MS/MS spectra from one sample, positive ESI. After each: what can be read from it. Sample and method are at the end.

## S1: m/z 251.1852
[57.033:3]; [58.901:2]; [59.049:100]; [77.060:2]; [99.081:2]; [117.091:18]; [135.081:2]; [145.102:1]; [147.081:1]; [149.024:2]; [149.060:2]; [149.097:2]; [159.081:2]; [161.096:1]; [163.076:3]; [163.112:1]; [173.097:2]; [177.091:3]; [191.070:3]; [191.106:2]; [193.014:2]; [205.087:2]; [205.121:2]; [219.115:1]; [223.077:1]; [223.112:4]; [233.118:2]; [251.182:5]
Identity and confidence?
Assigned ions: 117.091 C6H13O2+, 59.049 C3H7O+. [M+H]+ of C12H26O5; best candidate, uncertain: Tetrapropylene glycol, CC(O)COC(C)COC(C)COC(C)CO. Class: Organooxygen compounds. Elutes at 398 s.
Ranked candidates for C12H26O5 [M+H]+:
50% Tetrapropylene glycol, CC(O)COC(C)COC(C)COC(C)CO
7% CC(O)COCC(C)OC(C)COCC(C)O
6% 1-[2-[2-(2-hydroxypropoxy)propoxy]propoxy]propan-2-ol, CC(O)COCC(C)OCC(C)OCC(C)O
4% 3-[3-[3-(3-hydroxypropoxy)propoxy]propoxy]propan-1-ol, OCCCOCCCOCCCOCCCO
33% something else

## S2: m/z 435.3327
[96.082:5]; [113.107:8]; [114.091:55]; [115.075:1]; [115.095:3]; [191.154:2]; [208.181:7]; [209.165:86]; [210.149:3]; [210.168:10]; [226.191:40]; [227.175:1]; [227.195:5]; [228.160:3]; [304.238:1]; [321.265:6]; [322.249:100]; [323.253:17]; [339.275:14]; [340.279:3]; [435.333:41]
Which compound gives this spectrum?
Peaks explained: 322.249 C18H32N3O2+, 226.191 C12H24N3O+, 209.165 C12H21N2O+, 114.091 C6H12NO+. Tentative composition C24H43N4O3+. Elutes at 402 s.

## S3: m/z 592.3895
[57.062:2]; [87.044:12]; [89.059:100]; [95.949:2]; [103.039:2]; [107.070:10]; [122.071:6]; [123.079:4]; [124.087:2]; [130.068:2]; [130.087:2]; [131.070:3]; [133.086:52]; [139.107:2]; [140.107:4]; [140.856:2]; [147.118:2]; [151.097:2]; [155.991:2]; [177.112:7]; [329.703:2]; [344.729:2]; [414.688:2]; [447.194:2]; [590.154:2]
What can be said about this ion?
Main product ions: 177.112 C8H17O4+, 133.086 C6H13O3+, 107.070 C4H11O3+, 89.059 C4H9O2+, 87.044 C4H7O2+. C26H58NO13+; most likely C26H54O13 as [M+NH4]+. No structure assigned. Class: Organooxygen compounds. Elutes at 407 s.
Ranked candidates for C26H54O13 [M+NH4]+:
30% CCOCCOCCOCCOCCOCCOCCOCCOCCOCCOCCOCCOCCO
5% OCCOCCOCCOCCOCCOCCCCOCCOCCOCCOCCOCCOCCO
65% something else

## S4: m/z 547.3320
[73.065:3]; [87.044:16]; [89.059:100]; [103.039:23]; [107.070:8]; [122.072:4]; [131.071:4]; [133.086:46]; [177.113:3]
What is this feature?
Fragment formulas: 133.086 C6H13O3+, 107.070 C4H11O3+, 103.039 C4H7O3+, 89.059 C4H9O2+, 87.044 C4H7O2+. [M+H]+ of C24H50O13, probably dodecaethylene glycol, OCCOCCOCCOCCOCCOCCOCCOCCOCCOCCOCCOCCO. Class: Organooxygen compounds. Elutes at 409 s.
Ranked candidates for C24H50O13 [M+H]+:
83% dodecaethylene glycol, OCCOCCOCCOCCOCCOCCOCCOCCOCCOCCOCCOCCO
17% something else

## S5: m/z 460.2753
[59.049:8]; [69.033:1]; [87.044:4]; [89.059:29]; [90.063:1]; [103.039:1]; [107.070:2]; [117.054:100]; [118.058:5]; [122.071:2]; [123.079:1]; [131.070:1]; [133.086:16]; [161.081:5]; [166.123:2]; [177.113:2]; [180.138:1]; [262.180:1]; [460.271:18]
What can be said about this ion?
Assigned ions: 161.081 C7H13O4+, 133.086 C6H13O3+, 117.054 C5H9O3+, 89.059 C4H9O2+, 59.049 C3H7O+. [M+NH4]+ of C19H38O11, probably COC(=O)COCCOCCOCCOCCOCCOCCOCCOCCO. Class: Carboxylic acids and derivatives. Elutes at 414 s.
Ranked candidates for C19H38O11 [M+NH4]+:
73% COC(=O)COCCOCCOCCOCCOCCOCCOCCOCCO
5% O=C(O)CCOCCOCCOCCOCCOCCOCCOCCOCCO
22% something else

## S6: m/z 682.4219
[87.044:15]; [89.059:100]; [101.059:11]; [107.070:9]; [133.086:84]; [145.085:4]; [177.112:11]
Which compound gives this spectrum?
Fragments: 177.112 C8H17O4+, 133.086 C6H13O3+, 89.059 C4H9O2+, 87.044 C4H7O2+. C29H64NO16+; most likely C29H60O16 as [M+NH4]+. No structure assigned. Elutes at 424 s.
Ranked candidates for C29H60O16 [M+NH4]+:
9% OCCOCCOCCOCCOCCOCCOCCOCC(O)COCCOCCOCCOCCOCCOCCO (in silico)
5% COC(O)COCCOCCOCCOCCOCCOCCOCCOCCOCCOCCOCCOCCOCCO
3% OCCOCCOCCOCCOCCOCCOCC(O)CC(O)COCCOCCOCCOCCOCCOCCO (in silico)
83% something else

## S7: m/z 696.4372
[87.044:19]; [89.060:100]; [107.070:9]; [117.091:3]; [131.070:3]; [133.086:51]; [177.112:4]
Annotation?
[M+NH4]+ of C30H62O16, probably HO-PEG15-OH, OCCOCCOCCOCCOCCOCCOCCOCCOCCOCCOCCOCCOCCOCCOCCO. Class: Organooxygen compounds. Elutes at 438 s.
Ranked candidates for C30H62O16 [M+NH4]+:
89% HO-PEG15-OH, OCCOCCOCCOCCOCCOCCOCCOCCOCCOCCOCCOCCOCCOCCOCCO
11% something else

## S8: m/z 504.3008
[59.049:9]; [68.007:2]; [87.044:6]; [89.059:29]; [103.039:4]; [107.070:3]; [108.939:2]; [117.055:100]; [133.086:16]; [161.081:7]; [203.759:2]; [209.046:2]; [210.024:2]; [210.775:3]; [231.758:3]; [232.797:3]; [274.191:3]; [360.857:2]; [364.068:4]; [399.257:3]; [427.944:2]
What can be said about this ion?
Peaks explained: 133.086 C6H13O3+, 117.055 C5H9O3+, 89.059 C4H9O2+, 59.049 C3H7O+. [M+NH4]+ of C21H42O12, probably COC(=O)COCCOCCOCCOCCOCCOCCOCCOCCOCCO. Elutes at 442 s.
Ranked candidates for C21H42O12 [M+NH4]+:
77% COC(=O)COCCOCCOCCOCCOCCOCCOCCOCCOCCO
23% something else

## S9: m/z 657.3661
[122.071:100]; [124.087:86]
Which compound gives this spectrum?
[M+Na]+ of C28H58O15, probably HO-PEG14-OH, OCCOCCOCCOCCOCCOCCOCCOCCOCCOCCOCCOCCOCCOCCO. Class: Organooxygen compounds. This ion alone may not settle the call. Elutes at 448 s.

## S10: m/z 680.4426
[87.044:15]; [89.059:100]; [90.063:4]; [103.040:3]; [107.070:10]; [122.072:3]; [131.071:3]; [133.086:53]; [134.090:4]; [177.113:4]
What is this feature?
Main product ions: 133.086 C6H13O3+, 89.059 C4H9O2+, 87.044 C4H7O2+. C30H66NO15+; most likely C30H62O15 as [M+NH4]+. No structure assigned. Elutes at 450 s.
Ranked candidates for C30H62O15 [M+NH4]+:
43% CCOCCOCCOCCOCCOCCOCCOCCOCCOCCOCCOCCOCCOCCOCCO
17% OCCOCCOCCOCCOCCOCCOCCCCOCCOCCOCCOCCOCCOCCOCCO
40% something else

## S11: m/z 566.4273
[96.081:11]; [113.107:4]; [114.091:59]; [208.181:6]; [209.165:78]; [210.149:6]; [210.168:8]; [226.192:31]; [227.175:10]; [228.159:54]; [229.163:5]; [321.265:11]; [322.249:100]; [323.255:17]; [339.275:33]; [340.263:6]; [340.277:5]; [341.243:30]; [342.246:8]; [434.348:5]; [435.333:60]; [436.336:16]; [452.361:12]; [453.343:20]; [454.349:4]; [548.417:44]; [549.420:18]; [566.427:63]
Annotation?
Neutral losses: H2O to 548.417. Fragments: 435.333 C24H43N4O3+, 322.249 C18H32N3O2+, 209.165 C12H21N2O+, 114.091 C6H12NO+. Tentative composition C30H56N5O5+. Elutes at 453 s.
Ranked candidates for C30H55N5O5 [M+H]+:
11% O=C1CCCCCNC(=O)CCCCCNC(=O)CCCCCNC(=O)CCCCCNC(=O)CCCCCN1
7% N#CCCCCCNC(=O)CCCCCNC(=O)CCCCCNC(=O)CCCCCNC(=O)CCCCCO (in silico)
82% something else

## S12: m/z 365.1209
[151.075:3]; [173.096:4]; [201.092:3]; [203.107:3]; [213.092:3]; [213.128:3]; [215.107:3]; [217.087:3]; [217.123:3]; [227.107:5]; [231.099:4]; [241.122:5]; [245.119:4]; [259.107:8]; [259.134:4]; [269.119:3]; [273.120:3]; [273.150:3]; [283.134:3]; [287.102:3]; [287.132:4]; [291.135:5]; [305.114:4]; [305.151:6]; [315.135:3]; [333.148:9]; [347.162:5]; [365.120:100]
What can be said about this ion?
Tentative composition C16H22NaO8+. This scan alone may not settle the call. Elutes at 460 s.

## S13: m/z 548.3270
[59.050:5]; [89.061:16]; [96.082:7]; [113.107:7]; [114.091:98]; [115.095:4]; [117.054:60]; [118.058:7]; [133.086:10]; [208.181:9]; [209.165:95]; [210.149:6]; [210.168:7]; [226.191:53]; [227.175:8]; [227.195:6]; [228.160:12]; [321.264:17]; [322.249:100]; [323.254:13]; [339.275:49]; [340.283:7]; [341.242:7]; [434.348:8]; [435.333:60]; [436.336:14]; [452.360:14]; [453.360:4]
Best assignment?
Tentative composition C23H50NO13+. Elutes at 462 s.

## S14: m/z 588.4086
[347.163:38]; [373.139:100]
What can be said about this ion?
Tentative composition C30H55N5NaO5+. This ion alone may not settle the call. Elutes at 463 s.

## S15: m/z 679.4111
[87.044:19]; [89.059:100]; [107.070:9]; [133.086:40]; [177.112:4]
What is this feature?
Fragment formulas: 133.086 C6H13O3+, 89.059 C4H9O2+, 87.044 C4H7O2+. [M+H]+ of C30H62O16, probably HO-PEG15-OH, OCCOCCOCCOCCOCCOCCOCCOCCOCCOCCOCCOCCOCCOCCOCCO. Class: Organooxygen compounds. Elutes at 469 s.
Ranked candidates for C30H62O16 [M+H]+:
86% HO-PEG15-OH, OCCOCCOCCOCCOCCOCCOCCOCCOCCOCCOCCOCCOCCOCCOCCO
14% something else

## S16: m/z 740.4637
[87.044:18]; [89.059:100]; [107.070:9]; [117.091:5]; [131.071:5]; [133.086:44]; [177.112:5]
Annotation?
Peaks explained: 133.086 C6H13O3+, 89.059 C4H9O2+. [M+NH4]+ of C32H66O17, probably HO-PEG16-OH, OCCOCCOCCOCCOCCOCCOCCOCCOCCOCCOCCOCCOCCOCCOCCOCCO. Elutes at 471 s.
Ranked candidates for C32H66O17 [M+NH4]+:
84% HO-PEG16-OH, OCCOCCOCCOCCOCCOCCOCCOCCOCCOCCOCCOCCOCCOCCOCCOCCO
16% something else

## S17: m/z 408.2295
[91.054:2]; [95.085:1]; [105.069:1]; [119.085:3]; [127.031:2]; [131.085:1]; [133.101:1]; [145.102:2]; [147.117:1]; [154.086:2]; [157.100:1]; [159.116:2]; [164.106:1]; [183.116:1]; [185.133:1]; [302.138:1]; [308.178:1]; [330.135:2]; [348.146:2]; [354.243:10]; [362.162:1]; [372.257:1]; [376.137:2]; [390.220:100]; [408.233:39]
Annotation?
Main product ions: 390.220 C23H33ClNO2+, 354.243 C23H32NO2+. Tentative composition C23H35ClNO3+. Elutes at 475 s.
Ranked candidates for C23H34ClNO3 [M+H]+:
36% CCCCCC(O)c1ccc(N2CCC(Cl)C2CC=CCCCC(=O)O)cc1
11% Pinnarine, CC1=CCC2CCCC3(CCCC3C(C)C=CC(O)C=C(Cl)CCOC1=O)N2
53% something else

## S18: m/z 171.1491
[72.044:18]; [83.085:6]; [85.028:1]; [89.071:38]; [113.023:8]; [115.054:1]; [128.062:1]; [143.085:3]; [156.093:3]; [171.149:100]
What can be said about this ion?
Fragments: 89.071 C3H9N2O+, 83.085 C6H11+, 72.044 C3H6NO+. C9H19N2O+; most likely C9H18N2O as [M+H]+. No structure assigned. Elutes at 477 s.
Ranked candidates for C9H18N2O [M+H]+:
27% 3-Cyclohexyl-1,1-dimethylurea, CN(C)C(=O)NC1CCCCC1
73% something else

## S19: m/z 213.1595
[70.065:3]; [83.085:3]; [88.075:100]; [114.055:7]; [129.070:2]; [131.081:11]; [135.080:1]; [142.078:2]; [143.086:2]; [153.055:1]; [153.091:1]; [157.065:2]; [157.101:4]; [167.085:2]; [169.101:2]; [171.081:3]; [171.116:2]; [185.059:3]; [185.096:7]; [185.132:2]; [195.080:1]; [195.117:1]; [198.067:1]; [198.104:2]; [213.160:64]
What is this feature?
C11H21N2O2+; most likely C11H20N2O2 as [M+H]+. No structure assigned. Class: Oxazinanes. This scan alone may not settle the call. Elutes at 479 s.
Ranked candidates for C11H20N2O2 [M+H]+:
47% N-cyclohexylmorpholine-4-carboxamide, O=C(NC1CCCCC1)N1CCOCC1
53% something else

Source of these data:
Source given for the study: environmental samples
Acquired on: Q Exactive
Preparation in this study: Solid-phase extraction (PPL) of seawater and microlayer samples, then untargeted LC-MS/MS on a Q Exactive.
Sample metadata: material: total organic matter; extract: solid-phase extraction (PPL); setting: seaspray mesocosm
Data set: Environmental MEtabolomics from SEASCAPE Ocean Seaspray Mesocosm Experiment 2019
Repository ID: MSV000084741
